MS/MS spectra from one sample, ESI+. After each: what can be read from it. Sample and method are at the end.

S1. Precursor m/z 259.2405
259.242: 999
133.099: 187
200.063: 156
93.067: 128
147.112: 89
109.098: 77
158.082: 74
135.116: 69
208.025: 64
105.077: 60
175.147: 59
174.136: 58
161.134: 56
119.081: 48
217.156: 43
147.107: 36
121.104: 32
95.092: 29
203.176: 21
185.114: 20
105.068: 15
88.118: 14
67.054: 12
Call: Unassigned. Observed at 10.6 min.

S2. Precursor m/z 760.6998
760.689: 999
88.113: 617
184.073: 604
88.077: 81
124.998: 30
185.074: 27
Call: Small ions: 88.113 C5H14N+, 88.077 C4H10NO+. Observed at 10.6 min.

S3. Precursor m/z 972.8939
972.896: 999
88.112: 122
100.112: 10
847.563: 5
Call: Ion formula probably C62H118NO6+. Confidence 0.61. Observed at 10.7 min.

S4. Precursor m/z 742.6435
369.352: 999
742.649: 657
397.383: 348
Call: Tentatively SE 29:1/22:6, CCC=CCC=CCC=CCC=CCC=CCC=CCCC(=O)OC1CCC2(C)C(=CCC3C2CCC2(C)C(C(C)CCC(CC)C(C)C)CCC32)C1 or a related isomer (C51H80O2, [M+NH4]+). Likely class: Steroids and steroid derivatives. Confidence 0.69. Observed at 10.7 min.
Possible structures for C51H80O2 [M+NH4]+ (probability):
  SE 29:1/22:6, CCC=CCC=CCC=CCC=CCC=CCC=CCCC(=O)OC1CCC2(C)C(=CCC3C2CCC2(C)C(C(C)CCC(CC)C(C)C)CCC32)C1 (69%)
  other (31%)
Fragment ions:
  m/z 369.352 C27H45+
  m/z 397.383 C29H49+
  m/z 742.649 C51H84NO2+ precursor

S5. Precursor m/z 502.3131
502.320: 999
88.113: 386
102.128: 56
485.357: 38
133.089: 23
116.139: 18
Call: Small ions: 102.128 C6H16N+, 88.113 C5H14N+. Observed at 10.9 min.

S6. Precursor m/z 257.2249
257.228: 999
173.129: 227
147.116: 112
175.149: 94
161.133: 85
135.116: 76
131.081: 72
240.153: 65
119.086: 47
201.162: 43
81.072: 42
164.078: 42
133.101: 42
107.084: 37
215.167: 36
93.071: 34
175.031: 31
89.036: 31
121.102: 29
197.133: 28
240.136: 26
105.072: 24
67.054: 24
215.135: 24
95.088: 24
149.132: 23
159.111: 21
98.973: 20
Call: Mass differences fit C4H8 to 201.162. Small ions: 161.133 C12H17+, 133.101 C10H13+, 121.102 C9H13+, 119.086 C9H11+, 93.071 C7H9+. Observed at 10.9 min.

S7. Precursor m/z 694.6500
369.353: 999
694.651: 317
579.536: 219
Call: Ion formula probably C47H84NO2+. Likely class: Steroids and steroid derivatives. Confidence 0.78. Observed at 11.0 min.
Fragment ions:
  m/z 369.353 C27H45+
  m/z 694.651 C47H84NO2+ precursor

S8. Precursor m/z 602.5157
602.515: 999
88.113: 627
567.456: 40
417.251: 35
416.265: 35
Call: Small ions: 88.113 C5H14N+. Formula candidates: C38H68NO4+, score 0.27. Observed at 11.1 min.

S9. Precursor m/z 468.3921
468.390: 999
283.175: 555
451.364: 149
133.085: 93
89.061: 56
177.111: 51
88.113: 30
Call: Tentatively Hexaethylene glycol monododecyl ether, CCCCCCCCCCCCOCCOCCOCCOCCOCCOCCO or a related isomer (C24H50O7, [M+NH4]+). Likely class: Organooxygen compounds. Confidence 0.51. Observed at 12.4 min.
Possible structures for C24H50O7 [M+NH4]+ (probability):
  Hexaethylene glycol monododecyl ether, CCCCCCCCCCCCOCCOCCOCCOCCOCCOCCO (27%)
  CCCCCCCCCCC(C)OCCOCCOCCOCCOCCOCCO (in silico) (4%)
  CCCCCCCC(CCCC)OCCOCCOCCOCCOCCOCCO (3%)
  other (66%)
Fragment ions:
  m/z 283.175 C12H27O7+
  m/z 451.364 C24H51O7+ (NH3 lost)
  m/z 468.390 C24H54NO7+ precursor

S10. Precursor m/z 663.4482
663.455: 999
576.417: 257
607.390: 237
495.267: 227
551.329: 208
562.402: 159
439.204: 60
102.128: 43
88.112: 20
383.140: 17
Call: Mass differences fit C4H8 to 607.390. Small ions: 102.128 C6H16N+, 88.112 C5H14N+. Observed at 12.5 min.

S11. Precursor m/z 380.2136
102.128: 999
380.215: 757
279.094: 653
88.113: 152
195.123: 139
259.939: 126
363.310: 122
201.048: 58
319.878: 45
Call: Small ions: 102.128 C6H16N+, 88.113 C5H14N+. Observed at 12.8 min.

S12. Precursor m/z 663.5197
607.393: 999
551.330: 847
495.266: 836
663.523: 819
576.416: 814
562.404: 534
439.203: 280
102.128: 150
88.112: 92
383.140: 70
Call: Small ions: 102.128 C6H16N+, 88.112 C5H14N+. Observed at 13.3 min.

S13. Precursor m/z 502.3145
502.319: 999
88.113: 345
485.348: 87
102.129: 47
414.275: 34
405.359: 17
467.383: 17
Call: Small ions: 102.129 C6H16N+, 88.113 C5H14N+. Formula candidates: C29H44NO6+, score 0.12. Observed at 13.5 min.

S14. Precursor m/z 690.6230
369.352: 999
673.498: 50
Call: Likely the lipid CE 20:4 (C47H76O2, [M+NH4]+). Confidence 0.84. Observed at 13.6 min.
Fragment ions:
  m/z 369.352 C27H45+

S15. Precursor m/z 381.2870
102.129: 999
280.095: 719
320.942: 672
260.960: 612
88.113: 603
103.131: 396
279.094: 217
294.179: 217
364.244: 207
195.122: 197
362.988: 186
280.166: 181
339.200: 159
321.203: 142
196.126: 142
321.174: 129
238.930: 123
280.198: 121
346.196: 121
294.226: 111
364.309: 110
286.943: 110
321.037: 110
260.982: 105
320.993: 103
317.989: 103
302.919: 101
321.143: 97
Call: Small ions: 102.129 C6H16N+, 88.113 C5H14N+. Observed at 13.6 min.

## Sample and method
Source: Rattus norvegicus
Method: RP LC-QTOF
Treatment: untrained control
Strain: low capacity runner (LCR)
Time: 4 week of age
Material: plasma
Sex: Male
Study: Metabolomics Workbench ST000759 - GNPS - Age and exercise effect on metabolomics in rats
MassIVE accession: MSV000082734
